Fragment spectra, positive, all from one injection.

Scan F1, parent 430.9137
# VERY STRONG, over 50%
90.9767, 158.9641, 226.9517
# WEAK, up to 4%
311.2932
Probably not a sample metabolite as such: salt cluster ion, C6H6O12Na7+. Eluted at 757 s.

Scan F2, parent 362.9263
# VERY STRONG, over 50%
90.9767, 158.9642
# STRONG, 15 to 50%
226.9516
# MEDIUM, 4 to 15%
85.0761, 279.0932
Likely inorganic or metal-containing ion. Eluted at 761 s.

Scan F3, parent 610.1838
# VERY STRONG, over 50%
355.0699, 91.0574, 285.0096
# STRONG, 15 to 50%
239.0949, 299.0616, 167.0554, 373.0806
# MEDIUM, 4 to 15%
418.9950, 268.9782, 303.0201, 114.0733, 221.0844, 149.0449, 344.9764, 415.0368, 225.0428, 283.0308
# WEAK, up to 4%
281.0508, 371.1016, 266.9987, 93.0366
Likely siloxane background ion. Eluted at 724 s.

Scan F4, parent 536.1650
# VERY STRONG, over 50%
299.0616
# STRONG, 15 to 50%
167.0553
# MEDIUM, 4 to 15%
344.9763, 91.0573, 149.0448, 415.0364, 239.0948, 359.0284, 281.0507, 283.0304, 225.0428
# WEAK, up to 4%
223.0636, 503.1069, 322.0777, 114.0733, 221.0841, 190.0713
Likely siloxane background ion. Eluted at 723 s.

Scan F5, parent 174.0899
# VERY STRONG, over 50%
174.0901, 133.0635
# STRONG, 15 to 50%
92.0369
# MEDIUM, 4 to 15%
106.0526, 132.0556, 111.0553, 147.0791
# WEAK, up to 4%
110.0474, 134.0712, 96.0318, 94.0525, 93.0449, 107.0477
No annotation. Eluted at 770 s.

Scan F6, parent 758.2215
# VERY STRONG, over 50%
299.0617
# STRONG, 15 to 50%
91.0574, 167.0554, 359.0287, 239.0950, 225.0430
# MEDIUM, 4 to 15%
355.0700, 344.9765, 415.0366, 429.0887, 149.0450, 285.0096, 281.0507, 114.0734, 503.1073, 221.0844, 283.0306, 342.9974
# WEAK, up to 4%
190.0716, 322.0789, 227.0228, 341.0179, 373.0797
Likely siloxane background ion. Eluted at 747 s.

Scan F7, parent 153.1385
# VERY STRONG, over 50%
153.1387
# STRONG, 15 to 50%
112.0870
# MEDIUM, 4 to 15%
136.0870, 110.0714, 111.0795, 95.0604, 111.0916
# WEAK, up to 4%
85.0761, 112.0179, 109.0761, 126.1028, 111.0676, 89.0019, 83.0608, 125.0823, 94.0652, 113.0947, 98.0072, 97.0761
Ion formula probably C9H17N2+. This spectrum alone may not be enough to confirm it. Eluted at 743 s.

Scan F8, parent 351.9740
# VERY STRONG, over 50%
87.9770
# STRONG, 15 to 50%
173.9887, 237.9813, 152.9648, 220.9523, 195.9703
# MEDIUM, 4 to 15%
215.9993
Likely inorganic or metal-containing ion. Eluted at 766 s.

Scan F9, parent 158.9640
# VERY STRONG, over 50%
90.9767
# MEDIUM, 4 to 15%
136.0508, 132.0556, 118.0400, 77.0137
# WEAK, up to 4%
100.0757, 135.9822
No annotation. Eluted at 751 s.

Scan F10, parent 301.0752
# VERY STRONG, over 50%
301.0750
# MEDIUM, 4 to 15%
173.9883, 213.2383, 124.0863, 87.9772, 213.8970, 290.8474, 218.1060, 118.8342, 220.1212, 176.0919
[M+H]+ of C14H12N4O2S; best candidate, uncertain: Sulfaquinoxaline, Nc1ccc(S(=O)(=O)Nc2cnc3ccccc3n2)cc1. Eluted at 734 s.

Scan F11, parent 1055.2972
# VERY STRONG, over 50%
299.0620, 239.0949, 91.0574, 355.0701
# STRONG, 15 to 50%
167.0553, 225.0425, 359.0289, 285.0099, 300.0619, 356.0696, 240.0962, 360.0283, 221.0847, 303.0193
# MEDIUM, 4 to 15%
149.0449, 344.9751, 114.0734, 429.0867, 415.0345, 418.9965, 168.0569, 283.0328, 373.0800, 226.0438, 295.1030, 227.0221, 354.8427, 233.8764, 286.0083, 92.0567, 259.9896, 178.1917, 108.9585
Likely siloxane background ion. Eluted at 739 s.

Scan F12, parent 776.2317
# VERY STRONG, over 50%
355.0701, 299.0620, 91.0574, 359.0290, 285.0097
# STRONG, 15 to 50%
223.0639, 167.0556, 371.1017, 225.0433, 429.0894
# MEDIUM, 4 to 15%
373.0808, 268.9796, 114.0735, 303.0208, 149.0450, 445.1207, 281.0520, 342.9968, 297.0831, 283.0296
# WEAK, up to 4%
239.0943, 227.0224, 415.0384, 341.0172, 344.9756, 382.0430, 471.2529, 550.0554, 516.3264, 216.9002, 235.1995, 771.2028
Likely siloxane background ion. Eluted at 759 s.

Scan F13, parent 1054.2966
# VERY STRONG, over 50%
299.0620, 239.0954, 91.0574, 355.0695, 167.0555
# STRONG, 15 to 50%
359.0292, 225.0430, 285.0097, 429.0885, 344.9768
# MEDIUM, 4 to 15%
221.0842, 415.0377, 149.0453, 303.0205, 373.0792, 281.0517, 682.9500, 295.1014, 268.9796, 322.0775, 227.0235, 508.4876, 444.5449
Likely siloxane background ion. Eluted at 751 s.

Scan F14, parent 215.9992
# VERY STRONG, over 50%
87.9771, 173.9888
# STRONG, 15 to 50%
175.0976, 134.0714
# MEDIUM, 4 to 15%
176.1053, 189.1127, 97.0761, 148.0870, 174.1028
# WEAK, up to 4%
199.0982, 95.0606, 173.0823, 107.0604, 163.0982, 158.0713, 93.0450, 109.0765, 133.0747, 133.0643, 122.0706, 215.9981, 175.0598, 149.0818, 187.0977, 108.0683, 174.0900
Losses from the precursor: C2H2O to 173.9888. Eluted at 730 s.

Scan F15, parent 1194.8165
# VERY STRONG, over 50%
219.1744 [C15H23O+ (piece *Cc1cc(C(C)(C)C)c(O)c(C(C)(C)C)c1)], 563.2269
# STRONG, 15 to 50%
163.1118 [C11H15O+], 675.3505, 619.2933, 731.4144 [C44H59O9+], 107.0491 [C7H7O+ hydroxybenzyl], 729.2866
# MEDIUM, 4 to 15%
149.0597 [C9H9O2+], 415.1757 [C23H27O7+], 205.1227 [C13H17O2+], 83.0493 [C5H7O+], 785.3502, 787.4804, 843.5326, 471.2401, 259.1685 [C17H23O2+], 147.0802 [C10H11O+], 261.1852 [C17H25O2+ (piece *C(=O)CCc1cc(C(C)(C)C)c(O)c(C(C)(C)C)c1)], 151.1761
# WEAK, up to 4%
775.6379, 586.6862, 1052.4072, 240.0145, 177.0154
Likely Antioxidant 1010, CC(C)(C)c1cc(CCC(=O)OCC(COC(=O)CCc2cc(C(C)(C)C)c(O)c(C(C)(C)C)c2)(COC(=O)CCc2cc(C(C)(C)C)c(O)c(C(C)(C)C)c2)COC(=O)CCc2cc(C(C)(C)C)c(O)c(C(C)(C)C)c2)cc(C(C)(C)C)c1O (C73H108O12, [M+NH4]+). Eluted at 725 s.
Structure candidates for C73H108O12 [M+NH4]+, most likely first: Antioxidant 1010, CC(C)(C)c1cc(CCC(=O)OCC(COC(=O)CCc2cc(C(C)(C)C)c(O)c(C(C)(C)C)c2)(COC(=O)CCc2cc(C(C)(C)C)c(O)c(C(C)(C)C)c2)COC(=O)CCc2cc(C(C)(C)C)c(O)c(C(C)(C)C)c2)cc(C(C)(C)C)c1O, p=0.85; other, p=0.15

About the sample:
Source given for the study: environmental samples
Acquired on: Q-Exactive
Study design: Two seawater samples from the Eastern Tropical North Pacific were collected for paired metabolomics and other omics data.
This injection: material: seawater; setting: Eastern Tropical North Pacific ocean; method: Q-Exactive
Title: Paired omics data submission ETNP
MassIVE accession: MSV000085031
